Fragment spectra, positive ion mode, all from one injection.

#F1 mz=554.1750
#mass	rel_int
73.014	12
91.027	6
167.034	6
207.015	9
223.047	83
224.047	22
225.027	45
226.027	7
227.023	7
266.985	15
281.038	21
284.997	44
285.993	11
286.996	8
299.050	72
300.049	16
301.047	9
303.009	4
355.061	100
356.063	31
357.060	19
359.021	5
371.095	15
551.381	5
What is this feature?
Ion formula probably C26H29ClN7O3S+. Another ion of the same compound would help confirm this. Estimated probability 0.66. RT 297 s.
Peaks:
  355.061 C15H11N6O3S+
  300.049 C19H10NOS+
  224.047 C11H11ClNO2+

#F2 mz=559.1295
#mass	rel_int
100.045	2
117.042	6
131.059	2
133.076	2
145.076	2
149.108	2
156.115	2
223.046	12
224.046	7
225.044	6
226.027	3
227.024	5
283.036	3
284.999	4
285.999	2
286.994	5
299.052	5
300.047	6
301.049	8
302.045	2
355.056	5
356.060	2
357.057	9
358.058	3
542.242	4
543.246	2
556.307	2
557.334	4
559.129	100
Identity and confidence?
Ion formula probably C26H25ClN6NaO3S+. A better scan would help confirm this. Estimated probability 0.74. RT 299 s.
Chance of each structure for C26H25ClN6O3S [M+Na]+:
  8% N#CCCN(C1CCCC1)S(=O)(=O)c1ccc(Nc2ncc3c(n2)-c2ccc(Cl)cc2NC(=O)C3)cc1
  3% [C-]#[N+]CCN(C1CCCC1)S(=O)(=O)c1ccc(Nc2ncc3c(n2)-c2ccc(Cl)cc2NC(=O)C3)cc1
  89% other
Peaks:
  559.129 precursor
  300.047 C19H10NOS+
  299.052 C20H11OS+
  286.994 C10H5ClN4NaO3+
  285.999 C11H6ClN3NaO3+
  223.046 C6H9ClN6Na+
  145.076 C9H9N2+
  133.076 C8H9N2+
  117.042 C5H6N2Na+

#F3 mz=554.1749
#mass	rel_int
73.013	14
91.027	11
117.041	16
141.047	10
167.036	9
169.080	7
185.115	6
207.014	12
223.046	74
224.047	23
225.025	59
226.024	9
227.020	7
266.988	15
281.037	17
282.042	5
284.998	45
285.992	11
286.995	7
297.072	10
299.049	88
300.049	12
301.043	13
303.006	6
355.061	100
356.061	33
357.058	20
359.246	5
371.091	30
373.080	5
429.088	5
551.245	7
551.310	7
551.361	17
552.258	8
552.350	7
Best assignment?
Ion formula probably C26H29ClN7O3S+. Another ion of the same compound would help confirm this. Estimated probability 0.62. RT 300 s.
Peaks:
  356.061 C18H15ClN3OS+
  355.061 C15H11N6O3S+
  300.049 C16H13ClN2S+•
  297.072 C15H18ClO2S+
  266.988 C12H8ClO3S+
  225.025 C10H10ClN2S+
  185.115 C6H13N6O+
  169.080 C8H13N2S+
  141.047 C8H10Cl+

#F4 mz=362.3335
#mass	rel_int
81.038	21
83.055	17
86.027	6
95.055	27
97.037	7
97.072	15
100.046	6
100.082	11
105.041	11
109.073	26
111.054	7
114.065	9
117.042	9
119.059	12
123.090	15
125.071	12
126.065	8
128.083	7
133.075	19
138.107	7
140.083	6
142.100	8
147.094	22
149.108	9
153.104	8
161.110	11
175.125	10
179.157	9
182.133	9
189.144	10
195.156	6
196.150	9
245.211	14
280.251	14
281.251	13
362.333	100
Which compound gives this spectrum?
Fragments with one fitting formula: 149.108 C9H13N2+, 125.071 C6H9N2O+. RT 304 s.

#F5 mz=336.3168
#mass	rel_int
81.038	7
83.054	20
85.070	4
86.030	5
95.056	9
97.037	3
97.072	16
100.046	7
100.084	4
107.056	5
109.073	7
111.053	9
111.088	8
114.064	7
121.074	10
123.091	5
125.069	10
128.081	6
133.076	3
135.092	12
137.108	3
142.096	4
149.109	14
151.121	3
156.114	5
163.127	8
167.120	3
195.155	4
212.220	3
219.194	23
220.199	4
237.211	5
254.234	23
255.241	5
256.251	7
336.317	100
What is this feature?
Fragments with one fitting formula: 135.092 C8H11N2+, 133.076 C8H9N2+. RT 305 s.

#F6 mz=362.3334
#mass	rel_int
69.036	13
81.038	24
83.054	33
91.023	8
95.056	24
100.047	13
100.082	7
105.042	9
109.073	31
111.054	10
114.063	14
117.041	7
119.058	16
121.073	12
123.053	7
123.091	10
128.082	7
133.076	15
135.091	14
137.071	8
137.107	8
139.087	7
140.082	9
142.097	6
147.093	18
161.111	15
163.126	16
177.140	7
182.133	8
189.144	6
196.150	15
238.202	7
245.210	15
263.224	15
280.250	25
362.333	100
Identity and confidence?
Fragments with one fitting formula: 142.097 C6H12N3O+, 140.082 C6H10N3O+, 137.107 C8H13N2+, 137.071 C7H9N2O+, 133.076 C8H9N2+, 128.082 C5H10N3O+, 123.091 C7H11N2+. RT 306 s.

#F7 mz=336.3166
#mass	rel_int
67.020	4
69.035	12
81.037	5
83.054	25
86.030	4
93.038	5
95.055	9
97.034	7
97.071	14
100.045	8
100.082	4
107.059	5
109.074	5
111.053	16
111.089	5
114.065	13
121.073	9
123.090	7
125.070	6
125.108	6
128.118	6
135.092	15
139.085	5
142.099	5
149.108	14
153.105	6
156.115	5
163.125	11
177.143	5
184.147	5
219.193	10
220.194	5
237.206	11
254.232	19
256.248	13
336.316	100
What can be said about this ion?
Fragments with one fitting formula: 135.092 C8H11N2+, 128.118 C6H14N3+, 125.108 C7H13N2+. RT 306 s.

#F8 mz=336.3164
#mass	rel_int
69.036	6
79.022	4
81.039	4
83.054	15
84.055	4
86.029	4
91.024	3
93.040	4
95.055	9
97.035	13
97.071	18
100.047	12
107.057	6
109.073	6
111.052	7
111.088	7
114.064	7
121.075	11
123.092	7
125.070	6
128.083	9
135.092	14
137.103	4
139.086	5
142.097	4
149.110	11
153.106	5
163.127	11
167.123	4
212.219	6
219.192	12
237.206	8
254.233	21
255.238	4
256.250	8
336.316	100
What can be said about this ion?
Fragments with one fitting formula: 135.092 C8H11N2+, 123.092 C7H11N2+. RT 308 s.

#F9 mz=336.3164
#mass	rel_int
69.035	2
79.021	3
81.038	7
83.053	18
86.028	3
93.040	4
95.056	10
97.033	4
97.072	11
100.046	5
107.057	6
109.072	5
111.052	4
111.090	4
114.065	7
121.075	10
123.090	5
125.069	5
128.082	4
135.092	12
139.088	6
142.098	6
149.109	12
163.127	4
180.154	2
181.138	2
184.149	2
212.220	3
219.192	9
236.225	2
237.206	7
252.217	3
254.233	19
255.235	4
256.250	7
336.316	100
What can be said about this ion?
Fragments with one fitting formula: 135.092 C8H11N2+, 128.082 C5H10N3O+. RT 309 s.

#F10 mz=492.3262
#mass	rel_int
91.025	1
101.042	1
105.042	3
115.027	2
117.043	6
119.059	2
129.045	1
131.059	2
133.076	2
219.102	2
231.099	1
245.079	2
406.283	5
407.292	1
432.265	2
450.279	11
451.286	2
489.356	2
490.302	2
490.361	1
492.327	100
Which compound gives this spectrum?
Neutral losses: C3H6 to 450.279. Fragments with one fitting formula: 133.076 C8H9N2+, 129.045 C8H5N2+. RT 310 s.

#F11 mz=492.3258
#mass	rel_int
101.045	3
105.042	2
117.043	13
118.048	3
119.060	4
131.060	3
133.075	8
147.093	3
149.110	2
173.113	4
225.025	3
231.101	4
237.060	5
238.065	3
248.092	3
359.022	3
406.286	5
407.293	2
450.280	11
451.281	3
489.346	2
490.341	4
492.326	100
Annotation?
Fragments with one fitting formula: 131.060 C8H7N2+, 119.060 C7H7N2+. RT 311 s.

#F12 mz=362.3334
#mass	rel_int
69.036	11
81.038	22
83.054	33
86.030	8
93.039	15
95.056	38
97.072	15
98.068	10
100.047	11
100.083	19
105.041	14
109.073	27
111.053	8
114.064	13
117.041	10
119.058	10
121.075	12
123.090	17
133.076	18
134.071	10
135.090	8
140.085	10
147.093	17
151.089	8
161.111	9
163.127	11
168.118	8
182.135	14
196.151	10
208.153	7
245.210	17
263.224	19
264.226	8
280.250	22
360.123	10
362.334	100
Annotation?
Fragments with one fitting formula: 134.071 C7H8N3+, 133.076 C8H9N2+. RT 315 s.

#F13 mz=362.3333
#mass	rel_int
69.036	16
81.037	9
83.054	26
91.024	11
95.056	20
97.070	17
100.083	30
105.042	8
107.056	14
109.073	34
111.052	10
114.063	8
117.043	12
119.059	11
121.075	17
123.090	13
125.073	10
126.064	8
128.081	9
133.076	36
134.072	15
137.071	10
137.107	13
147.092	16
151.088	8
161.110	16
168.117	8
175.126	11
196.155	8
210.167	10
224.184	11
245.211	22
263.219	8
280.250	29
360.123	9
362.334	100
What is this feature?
Fragments with one fitting formula: 147.092 C9H11N2+, 137.107 C8H13N2+, 137.071 C7H9N2O+, 133.076 C8H9N2+, 128.081 C5H10N3O+. RT 317 s.

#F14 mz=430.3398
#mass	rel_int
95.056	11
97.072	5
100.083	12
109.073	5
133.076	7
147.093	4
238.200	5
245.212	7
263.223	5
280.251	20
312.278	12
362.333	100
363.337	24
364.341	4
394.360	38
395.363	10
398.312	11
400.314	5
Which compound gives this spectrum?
Neutral losses: CH4O to 398.312. Fragments with one fitting formula: 133.076 C8H9N2+. RT 319 s.

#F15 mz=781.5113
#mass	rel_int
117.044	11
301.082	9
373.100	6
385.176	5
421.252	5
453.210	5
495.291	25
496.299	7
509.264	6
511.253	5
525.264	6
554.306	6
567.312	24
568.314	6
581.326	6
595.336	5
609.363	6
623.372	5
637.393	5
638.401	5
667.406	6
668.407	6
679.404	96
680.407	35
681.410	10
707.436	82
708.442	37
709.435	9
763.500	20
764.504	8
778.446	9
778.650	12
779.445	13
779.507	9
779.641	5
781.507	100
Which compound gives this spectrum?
Neutral losses: H2O to 763.500. Fragments with one fitting formula: 117.044 C7H5N2+. RT 325 s.

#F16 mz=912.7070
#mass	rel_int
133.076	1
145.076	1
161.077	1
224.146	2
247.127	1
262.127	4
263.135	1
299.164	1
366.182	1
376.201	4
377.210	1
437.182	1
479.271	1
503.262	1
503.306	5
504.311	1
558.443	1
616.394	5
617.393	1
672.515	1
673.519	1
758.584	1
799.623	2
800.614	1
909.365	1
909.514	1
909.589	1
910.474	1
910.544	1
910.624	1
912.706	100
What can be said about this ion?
Fragments with one fitting formula: 145.076 C9H9N2+, 133.076 C8H9N2+. RT 329 s.

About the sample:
Organism: Moorena bouillonii
Acquired on: impact HD
Study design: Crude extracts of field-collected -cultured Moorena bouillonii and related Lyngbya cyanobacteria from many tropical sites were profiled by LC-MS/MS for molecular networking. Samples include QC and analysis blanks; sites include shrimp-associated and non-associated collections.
Sample: latitude and longitude as deposited: 13.65 N, 144.85 E; setting: Guam; extract: dichloromethane-methanol (2:1); shrimp association: nonshrimp; material: cyanobacterial biomass
Dataset: Moorena bouillonii extracts
MassIVE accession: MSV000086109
